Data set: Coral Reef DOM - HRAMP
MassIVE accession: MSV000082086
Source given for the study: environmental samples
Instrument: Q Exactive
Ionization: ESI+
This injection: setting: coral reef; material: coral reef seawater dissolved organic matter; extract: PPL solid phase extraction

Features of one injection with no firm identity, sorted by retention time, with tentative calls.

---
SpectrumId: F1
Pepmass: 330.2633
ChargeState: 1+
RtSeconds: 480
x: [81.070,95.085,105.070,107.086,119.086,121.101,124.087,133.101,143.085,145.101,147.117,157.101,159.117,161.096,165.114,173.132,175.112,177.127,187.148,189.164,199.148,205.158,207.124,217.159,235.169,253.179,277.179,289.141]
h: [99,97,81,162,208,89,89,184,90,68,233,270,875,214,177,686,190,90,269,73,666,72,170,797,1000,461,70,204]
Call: Small ions: 165.114 C8H13N4+, 124.087 C6H10N3+, 121.101 C9H13+, 119.086 C9H11+, 107.086 C8H11+, 105.070 C8H9+, 95.085 C7H11+, 81.070 C6H9+.

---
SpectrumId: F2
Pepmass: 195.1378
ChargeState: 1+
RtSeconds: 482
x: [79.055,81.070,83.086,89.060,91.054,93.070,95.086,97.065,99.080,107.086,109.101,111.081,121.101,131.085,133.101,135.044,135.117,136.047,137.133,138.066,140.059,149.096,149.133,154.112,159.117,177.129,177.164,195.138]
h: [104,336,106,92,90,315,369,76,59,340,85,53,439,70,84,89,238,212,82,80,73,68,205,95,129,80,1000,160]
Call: Small ions: 149.133 C11H17+, 138.066 C6H8N3O+, 137.133 C10H17+, 135.117 C10H15+, 133.101 C10H13+, 121.101 C9H13+, 111.081 C7H11O+, 109.101 C8H13+, 107.086 C8H11+, 99.080 C6H11O+, 97.065 C6H9O+, 95.086 C7H11+, 93.070 C7H9+, 91.054 C7H7+, 89.060 C4H9O2+, 83.086 C6H11+, 81.070 C6H9+, 79.055 C6H7+.

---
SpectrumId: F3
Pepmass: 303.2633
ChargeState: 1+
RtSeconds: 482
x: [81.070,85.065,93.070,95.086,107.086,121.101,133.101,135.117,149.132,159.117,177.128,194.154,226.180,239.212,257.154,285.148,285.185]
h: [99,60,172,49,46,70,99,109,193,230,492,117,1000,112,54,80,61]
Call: Small ions: 93.070 C7H9+, 85.065 C5H9O+, 81.070 C6H9+.

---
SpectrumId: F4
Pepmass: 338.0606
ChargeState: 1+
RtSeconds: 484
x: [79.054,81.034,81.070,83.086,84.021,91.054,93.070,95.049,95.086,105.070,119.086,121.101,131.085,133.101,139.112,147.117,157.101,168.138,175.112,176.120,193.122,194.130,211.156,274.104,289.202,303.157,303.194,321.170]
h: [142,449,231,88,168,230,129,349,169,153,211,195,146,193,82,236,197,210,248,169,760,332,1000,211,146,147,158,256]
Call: Small ions: 133.101 C10H13+, 131.085 C10H11+, 121.101 C9H13+, 119.086 C9H11+, 105.070 C8H9+, 95.086 C7H11+, 95.049 C6H7O+, 93.070 C7H9+, 91.054 C7H7+, 83.086 C6H11+, 81.070 C6H9+, 81.034 C5H5O+, 79.054 C6H7+.

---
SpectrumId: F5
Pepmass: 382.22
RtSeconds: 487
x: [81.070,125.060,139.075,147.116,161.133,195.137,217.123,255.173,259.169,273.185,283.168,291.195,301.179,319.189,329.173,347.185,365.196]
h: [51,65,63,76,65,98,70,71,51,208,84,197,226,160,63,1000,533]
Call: Small ions: 161.133 C12H17+, 147.116 C11H15+, 125.060 C7H9O2+, 81.070 C6H9+.

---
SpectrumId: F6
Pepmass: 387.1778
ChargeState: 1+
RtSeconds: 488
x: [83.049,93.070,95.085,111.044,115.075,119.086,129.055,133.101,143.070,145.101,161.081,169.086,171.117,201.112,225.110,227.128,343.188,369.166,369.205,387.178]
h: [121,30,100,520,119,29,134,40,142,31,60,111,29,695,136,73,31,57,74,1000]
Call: Small ions: 161.081 C7H13O4+, 143.070 C7H11O3+, 133.101 C10H13+, 129.055 C6H9O3+, 115.075 C6H11O2+, 111.044 C6H7O2+, 95.085 C7H11+, 83.049 C5H7O+.

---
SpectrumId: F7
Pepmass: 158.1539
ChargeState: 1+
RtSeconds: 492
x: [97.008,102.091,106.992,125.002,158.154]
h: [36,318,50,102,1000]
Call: Small ions: 102.091 C5H12NO+.

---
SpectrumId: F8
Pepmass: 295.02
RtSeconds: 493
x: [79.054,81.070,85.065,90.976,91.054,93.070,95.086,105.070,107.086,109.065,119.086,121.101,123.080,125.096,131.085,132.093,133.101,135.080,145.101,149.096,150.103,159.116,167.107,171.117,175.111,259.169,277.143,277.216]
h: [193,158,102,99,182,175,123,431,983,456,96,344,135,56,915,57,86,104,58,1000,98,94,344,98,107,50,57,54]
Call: Small ions: 109.065 C7H9O+, 93.070 C7H9+, 91.054 C7H7+, 85.065 C5H9O+, 81.070 C6H9+, 79.054 C6H7+.

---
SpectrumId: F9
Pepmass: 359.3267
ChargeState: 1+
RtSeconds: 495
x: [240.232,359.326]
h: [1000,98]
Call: Not annotated.

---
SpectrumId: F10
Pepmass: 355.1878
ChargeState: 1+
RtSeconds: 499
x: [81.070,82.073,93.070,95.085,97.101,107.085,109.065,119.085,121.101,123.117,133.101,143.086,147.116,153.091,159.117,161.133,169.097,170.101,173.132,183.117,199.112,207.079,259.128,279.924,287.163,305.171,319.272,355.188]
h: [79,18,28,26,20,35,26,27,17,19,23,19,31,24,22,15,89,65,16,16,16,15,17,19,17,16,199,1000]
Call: Small ions: 173.132 C13H17+, 169.097 C8H13N2O2+, 159.117 C12H15+, 147.116 C11H15+, 143.086 C11H11+, 133.101 C10H13+, 123.117 C9H15+, 121.101 C9H13+, 119.085 C9H11+, 109.065 C7H9O+, 107.085 C8H11+, 97.101 C7H13+, 95.085 C7H11+, 93.070 C7H9+, 81.070 C6H9+.

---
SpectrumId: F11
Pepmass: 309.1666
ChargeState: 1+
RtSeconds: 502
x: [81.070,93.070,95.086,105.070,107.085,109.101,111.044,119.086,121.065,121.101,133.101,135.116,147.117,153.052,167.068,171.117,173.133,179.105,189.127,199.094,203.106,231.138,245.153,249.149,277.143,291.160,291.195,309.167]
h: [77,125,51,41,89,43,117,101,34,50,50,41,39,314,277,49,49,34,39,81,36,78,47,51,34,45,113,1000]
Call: Small ions: 173.133 C13H17+, 171.117 C13H15+, 147.117 C11H15+, 135.116 C10H15+, 133.101 C10H13+, 121.101 C9H13+, 119.086 C9H11+, 111.044 C6H7O2+, 109.101 C8H13+, 107.085 C8H11+, 105.070 C8H9+, 95.086 C7H11+, 93.070 C7H9+, 81.070 C6H9+.

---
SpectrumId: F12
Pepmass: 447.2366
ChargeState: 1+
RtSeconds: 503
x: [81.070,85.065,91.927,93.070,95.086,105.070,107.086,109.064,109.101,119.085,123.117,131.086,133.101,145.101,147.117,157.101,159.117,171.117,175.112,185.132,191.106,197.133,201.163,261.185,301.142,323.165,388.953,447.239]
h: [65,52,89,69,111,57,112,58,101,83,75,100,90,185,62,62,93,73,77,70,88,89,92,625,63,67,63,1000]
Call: Small ions: 171.117 C13H15+, 159.117 C12H15+, 157.101 C12H13+, 147.117 C11H15+, 145.101 C11H13+, 133.101 C10H13+, 131.086 C10H11+, 123.117 C9H15+, 119.085 C9H11+, 109.101 C8H13+, 107.086 C8H11+, 105.070 C8H9+, 95.086 C7H11+, 93.070 C7H9+, 85.065 C5H9O+, 81.070 C6H9+.

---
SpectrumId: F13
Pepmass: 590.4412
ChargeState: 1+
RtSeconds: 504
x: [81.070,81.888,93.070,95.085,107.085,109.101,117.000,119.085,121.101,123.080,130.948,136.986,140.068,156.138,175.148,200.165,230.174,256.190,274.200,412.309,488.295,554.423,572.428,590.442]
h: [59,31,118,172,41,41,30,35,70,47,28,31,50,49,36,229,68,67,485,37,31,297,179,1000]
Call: Small ions: 156.138 C9H18NO+, 121.101 C9H13+, 119.085 C9H11+, 109.101 C8H13+, 107.085 C8H11+, 95.085 C7H11+, 93.070 C7H9+, 81.070 C6H9+.

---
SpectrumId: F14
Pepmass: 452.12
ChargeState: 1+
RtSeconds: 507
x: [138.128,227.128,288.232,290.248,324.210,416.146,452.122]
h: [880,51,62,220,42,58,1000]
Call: Small ions: 138.128 C9H16N+.

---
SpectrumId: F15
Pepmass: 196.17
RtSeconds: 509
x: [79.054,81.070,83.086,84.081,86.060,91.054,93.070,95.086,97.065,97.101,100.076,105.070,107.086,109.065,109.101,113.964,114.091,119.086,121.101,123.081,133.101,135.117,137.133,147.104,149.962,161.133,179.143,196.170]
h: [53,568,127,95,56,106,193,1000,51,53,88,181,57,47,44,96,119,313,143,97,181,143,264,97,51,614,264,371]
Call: Small ions: 137.133 C10H17+, 135.117 C10H15+, 123.081 C8H11O+, 121.101 C9H13+, 114.091 C6H12NO+, 107.086 C8H11+, 100.076 C5H10NO+, 97.101 C7H13+, 97.065 C6H9O+, 95.086 C7H11+, 93.070 C7H9+, 86.060 C4H8NO+, 84.081 C5H10N+, 83.086 C6H11+, 81.070 C6H9+, 79.054 C6H7+.
